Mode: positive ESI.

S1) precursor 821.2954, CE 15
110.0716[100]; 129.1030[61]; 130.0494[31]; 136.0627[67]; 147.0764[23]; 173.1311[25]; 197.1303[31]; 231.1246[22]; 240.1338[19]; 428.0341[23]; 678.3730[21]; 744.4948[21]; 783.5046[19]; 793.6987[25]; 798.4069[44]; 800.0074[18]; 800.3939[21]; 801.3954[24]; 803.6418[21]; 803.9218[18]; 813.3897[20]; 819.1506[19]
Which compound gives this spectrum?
By mass alone: 147.0764 C5H11N2O3+, 130.0494 C5H8NO3+, 129.1030 C6H13N2O+. The spectrum may be mixed. Retention time: 13.6 min.

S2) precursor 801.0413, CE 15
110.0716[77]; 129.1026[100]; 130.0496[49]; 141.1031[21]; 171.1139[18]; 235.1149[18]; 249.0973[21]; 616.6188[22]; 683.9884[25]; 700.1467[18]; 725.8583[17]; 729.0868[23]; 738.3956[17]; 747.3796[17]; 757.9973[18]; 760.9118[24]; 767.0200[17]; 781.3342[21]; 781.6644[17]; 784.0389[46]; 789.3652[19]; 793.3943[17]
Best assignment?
By mass alone: 141.1031 C7H13N2O+, 130.0496 C5H8NO3+, 129.1026 C6H13N2O+. The spectrum may be mixed. Retention time: 13.7 min.

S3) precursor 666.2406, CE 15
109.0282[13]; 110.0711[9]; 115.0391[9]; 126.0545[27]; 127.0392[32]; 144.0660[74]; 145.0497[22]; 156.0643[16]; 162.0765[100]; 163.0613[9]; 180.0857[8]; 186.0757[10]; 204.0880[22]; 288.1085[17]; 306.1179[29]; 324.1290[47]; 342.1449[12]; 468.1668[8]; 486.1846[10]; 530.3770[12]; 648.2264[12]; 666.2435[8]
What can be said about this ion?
Best ion formula, uncertain: C24H44NO20+. (p = 0.63) The spectrum may be mixed. Retention time: 13.7 min.
Peak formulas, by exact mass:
666.2435 precursor
486.1846 C18H32NO14+
342.1449 C20H22O5+•
324.1290 C12H22NO9+
306.1179 C12H20NO8+
288.1085 C12H18NO7+
186.0757 C8H12NO4+
162.0765 C6H12NO4+
145.0497 C6H9O4+
144.0660 C6H10NO3+
127.0392 C6H7O3+
126.0545 C6H8NO2+
115.0391 C5H7O3+
109.0282 C6H5O2+

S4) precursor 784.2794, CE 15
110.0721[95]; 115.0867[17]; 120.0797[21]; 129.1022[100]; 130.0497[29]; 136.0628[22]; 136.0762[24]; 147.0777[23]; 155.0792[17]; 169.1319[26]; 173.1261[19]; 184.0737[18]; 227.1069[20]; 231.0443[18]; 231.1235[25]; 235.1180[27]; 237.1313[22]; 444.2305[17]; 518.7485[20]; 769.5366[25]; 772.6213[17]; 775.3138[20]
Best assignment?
By mass alone: 136.0762 C8H10NO+, 130.0497 C5H8NO3+, 115.0867 C5H11N2O+. The spectrum may be mixed. Retention time: 13.7 min.

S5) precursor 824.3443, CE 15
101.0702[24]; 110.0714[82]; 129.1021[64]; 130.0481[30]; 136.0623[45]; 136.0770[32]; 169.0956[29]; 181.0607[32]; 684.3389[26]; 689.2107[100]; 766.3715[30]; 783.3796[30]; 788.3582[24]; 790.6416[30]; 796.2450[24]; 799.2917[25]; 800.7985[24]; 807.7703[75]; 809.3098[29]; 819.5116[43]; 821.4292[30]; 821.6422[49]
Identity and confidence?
By mass alone: 101.0702 C4H9N2O+. The spectrum may be mixed. Retention time: 13.7 min.

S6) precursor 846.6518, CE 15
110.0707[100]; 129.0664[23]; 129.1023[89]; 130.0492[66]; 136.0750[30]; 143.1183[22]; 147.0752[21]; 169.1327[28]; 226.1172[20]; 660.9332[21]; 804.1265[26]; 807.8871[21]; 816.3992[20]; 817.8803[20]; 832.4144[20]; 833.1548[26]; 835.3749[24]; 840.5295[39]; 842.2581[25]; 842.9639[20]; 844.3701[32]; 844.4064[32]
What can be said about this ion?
By mass alone: 143.1183 C7H15N2O+, 130.0492 C5H8NO3+, 110.0707 C5H8N3+. The spectrum may be mixed. Retention time: 13.7 min.

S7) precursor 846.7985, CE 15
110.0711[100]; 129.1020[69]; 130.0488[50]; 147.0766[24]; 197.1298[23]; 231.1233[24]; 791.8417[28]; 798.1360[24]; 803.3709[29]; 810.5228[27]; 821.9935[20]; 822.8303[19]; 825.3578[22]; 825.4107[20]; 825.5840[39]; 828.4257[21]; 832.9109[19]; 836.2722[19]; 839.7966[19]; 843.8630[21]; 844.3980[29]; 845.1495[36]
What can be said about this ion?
By mass alone: 147.0766 C5H11N2O3+, 110.0711 C5H8N3+. The spectrum may be mixed. Retention time: 13.8 min.

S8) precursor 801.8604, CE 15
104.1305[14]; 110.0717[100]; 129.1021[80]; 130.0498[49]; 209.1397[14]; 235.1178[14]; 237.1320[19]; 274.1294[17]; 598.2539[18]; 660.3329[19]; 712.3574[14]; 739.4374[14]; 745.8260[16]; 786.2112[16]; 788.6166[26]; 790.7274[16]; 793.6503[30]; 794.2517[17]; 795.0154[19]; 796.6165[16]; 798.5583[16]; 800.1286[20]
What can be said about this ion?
By mass alone: 130.0498 C5H8NO3+. The spectrum may be mixed. Retention time: 13.8 min.

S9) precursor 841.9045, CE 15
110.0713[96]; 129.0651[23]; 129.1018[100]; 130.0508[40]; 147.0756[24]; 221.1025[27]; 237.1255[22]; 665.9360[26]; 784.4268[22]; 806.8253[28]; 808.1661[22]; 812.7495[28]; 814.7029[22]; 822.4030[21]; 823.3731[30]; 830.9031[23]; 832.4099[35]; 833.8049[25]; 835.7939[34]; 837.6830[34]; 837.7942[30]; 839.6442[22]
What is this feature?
By mass alone: 130.0508 C5H8NO3+, 129.0651 C5H9N2O2+, 110.0713 C5H8N3+. The spectrum may be mixed. Retention time: 13.8 min.

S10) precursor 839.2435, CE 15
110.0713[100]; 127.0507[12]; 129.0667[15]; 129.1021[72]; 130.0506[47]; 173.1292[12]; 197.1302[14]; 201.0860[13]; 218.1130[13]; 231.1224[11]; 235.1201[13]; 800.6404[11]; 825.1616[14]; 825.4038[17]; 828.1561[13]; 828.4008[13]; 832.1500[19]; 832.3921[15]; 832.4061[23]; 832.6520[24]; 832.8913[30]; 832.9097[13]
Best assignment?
By mass alone: 130.0506 C5H8NO3+, 110.0713 C5H8N3+. The spectrum may be mixed. Retention time: 13.9 min.

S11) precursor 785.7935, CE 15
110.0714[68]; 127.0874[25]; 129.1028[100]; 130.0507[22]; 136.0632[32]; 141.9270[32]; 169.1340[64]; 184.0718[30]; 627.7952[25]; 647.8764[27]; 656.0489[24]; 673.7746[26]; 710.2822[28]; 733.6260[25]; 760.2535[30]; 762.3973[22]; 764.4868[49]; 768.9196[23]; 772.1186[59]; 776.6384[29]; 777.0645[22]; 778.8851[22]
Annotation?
By mass alone: 169.1340 C9H17N2O+, 130.0507 C5H8NO3+, 129.1028 C6H13N2O+, 127.0874 C6H11N2O+. The spectrum may be mixed. Retention time: 13.9 min.

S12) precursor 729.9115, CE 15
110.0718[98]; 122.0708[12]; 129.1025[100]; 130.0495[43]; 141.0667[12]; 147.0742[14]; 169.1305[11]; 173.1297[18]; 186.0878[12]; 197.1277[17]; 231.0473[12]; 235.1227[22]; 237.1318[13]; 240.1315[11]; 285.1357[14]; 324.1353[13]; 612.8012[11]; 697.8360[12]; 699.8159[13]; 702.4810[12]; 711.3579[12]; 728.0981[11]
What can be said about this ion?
By mass alone: 130.0495 C5H8NO3+, 129.1025 C6H13N2O+, 122.0708 C6H8N3+. The spectrum may be mixed. Retention time: 13.9 min.

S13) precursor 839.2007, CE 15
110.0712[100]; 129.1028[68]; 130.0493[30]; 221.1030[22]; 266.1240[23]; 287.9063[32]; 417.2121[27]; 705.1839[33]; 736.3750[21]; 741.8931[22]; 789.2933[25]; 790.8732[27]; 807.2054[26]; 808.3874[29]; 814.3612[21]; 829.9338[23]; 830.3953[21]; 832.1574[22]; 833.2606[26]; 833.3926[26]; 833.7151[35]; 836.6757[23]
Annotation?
By mass alone: 130.0493 C5H8NO3+, 129.1028 C6H13N2O+, 110.0712 C5H8N3+. The spectrum may be mixed. Retention time: 14.1 min.

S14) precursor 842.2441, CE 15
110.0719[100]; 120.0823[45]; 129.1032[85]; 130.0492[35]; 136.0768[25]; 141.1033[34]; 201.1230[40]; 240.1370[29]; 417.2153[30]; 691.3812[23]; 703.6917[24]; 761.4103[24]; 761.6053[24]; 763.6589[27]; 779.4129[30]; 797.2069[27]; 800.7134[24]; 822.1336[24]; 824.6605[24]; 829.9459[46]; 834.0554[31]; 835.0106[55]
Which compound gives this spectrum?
By mass alone: 130.0492 C5H8NO3+, 129.1032 C6H13N2O+. The spectrum may be mixed. Retention time: 14.2 min.

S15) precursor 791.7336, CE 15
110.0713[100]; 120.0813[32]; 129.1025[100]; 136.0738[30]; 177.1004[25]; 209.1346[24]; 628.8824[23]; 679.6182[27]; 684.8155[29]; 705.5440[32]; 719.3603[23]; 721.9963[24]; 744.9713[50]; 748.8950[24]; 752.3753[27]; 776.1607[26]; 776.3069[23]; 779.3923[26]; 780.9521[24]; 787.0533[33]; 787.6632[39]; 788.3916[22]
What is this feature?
By mass alone: 129.1025 C6H13N2O+, 120.0813 C8H10N+, 110.0713 C5H8N3+. The spectrum may be mixed. Retention time: 14.3 min.

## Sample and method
Instrument: Waters SYNAPT G2-S
